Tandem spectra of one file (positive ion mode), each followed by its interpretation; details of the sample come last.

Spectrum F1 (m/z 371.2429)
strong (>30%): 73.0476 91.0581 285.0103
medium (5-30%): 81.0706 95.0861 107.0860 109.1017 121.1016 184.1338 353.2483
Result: Best ion formula, uncertain: C20H35O6+. Another ion of the same compound would help confirm this. Some main peaks are unassigned, so the spectrum may be mixed. Retention 707 s.

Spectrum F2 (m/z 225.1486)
strong (>30%): 119.0860 [C9H11+] 123.0808 [C8H11O+] 149.0965 [C10H13O+ loss of C3H8O2] 161.0964 [C11H13O+ loss of C2H8O2] 165.0549 165.0914 [C10H13O2+ loss of C3H8O] 179.1069 [C11H15O2+ loss of C2H6O] 189.1278 [C13H17O+ loss of 2 H2O] 207.0657 207.1384 [C13H19O2+ loss of H2O]
Result: Likely formula C13H20O3 ([M+H]+, ion C13H21O3+). Confidence 0.86. Retention 693 s.

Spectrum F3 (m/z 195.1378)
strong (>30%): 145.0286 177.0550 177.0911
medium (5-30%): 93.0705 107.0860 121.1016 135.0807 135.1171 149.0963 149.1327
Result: The ion is C12H19O2+. Some main peaks are unassigned, so the spectrum may be mixed. Retention 699 s.

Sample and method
Organism: Mus musculus
Instrument: Q-Exactive
Study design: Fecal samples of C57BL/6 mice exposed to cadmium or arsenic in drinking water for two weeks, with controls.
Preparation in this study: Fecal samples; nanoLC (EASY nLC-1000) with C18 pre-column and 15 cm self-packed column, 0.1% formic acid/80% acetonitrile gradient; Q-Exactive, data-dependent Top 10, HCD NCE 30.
Strain: C57BL/6
Time: 2 weeks exposure
Method: nanoLC Q-Exactive positive DDA
Medium: drinking water
Material: feces
Title: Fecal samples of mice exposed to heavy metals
